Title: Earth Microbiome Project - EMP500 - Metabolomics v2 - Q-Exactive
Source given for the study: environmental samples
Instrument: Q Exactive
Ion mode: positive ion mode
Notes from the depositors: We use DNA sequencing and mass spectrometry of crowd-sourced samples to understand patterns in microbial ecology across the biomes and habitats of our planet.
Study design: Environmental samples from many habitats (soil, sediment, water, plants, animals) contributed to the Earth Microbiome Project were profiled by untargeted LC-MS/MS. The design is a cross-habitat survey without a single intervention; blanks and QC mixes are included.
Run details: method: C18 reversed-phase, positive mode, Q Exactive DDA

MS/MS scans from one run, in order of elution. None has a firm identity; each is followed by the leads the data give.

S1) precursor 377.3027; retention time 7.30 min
67.0545, 13 (C5H7+); 69.0702, 24 (C5H9+); 81.0700, 32 (C6H9+); 83.0856, 13 (C6H11+); 86.0600, 26; 93.0700, 15 (C7H9+); 95.0855, 30 (C7H11+); 105.0699, 16 (C8H9+);
107.0854, 17 (C8H11+); 109.1010, 20 (C8H13+); 119.0854, 31 (C9H11+); 121.1013, 14 (C9H13+); 123.1168, 11 (C9H15+); 133.1010, 12 (C10H13+); 145.1008, 14 (C11H13+); 157.1012, 100 (C12H13+);
159.1165, 41 (C12H15+); 359.2953, 36 (C24H39O2+)
Interpretation: Ion formula probably C24H41O3+. This ion alone may not settle the call. (p = 0.79)

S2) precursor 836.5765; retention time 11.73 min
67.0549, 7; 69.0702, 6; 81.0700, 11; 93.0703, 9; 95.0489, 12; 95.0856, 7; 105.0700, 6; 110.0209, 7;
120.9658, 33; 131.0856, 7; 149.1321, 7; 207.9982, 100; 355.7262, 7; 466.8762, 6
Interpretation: Low-mass fragments fit 149.1321 C11H17+, 105.0700 C8H9+, 95.0856 C7H11+, 95.0489 C6H7O+, 93.0703 C7H9+, 81.0700 C6H9+, 69.0702 C5H9+, 67.0549 C5H7+.

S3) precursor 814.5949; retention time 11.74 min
57.0703, 13 (C4H9+); 67.0545, 15 (C5H7+); 69.0703, 8 (C5H9+); 71.0858, 9 (C5H11+); 81.0702, 20 (C6H9+); 83.0859, 11 (C6H11+); 85.1016, 12 (C6H13+); 88.0395, 22 (C3H6NO2+);
93.0700, 10 (C7H9+); 95.0494, 10 (C6H7O+); 95.0854, 21 (C7H11+); 97.1009, 8 (C7H13+); 109.1013, 9 (C8H13+); 131.0854, 9; 149.1324, 7 (C11H17+); 341.3050, 100 (C21H41O3+);
483.2811, 7; 513.6872, 9
Interpretation: Ion formula probably C45H85NO9P+. (p = 0.58).
Structure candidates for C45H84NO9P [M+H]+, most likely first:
  CCCCCCCCCCCCC=CCC=CCCC(=O)OC(COC(=O)CCCCCCCCCCCCCCCCC)COP(=O)(O)OCC(N)C(C)=O (39%)
  none of these (61%)
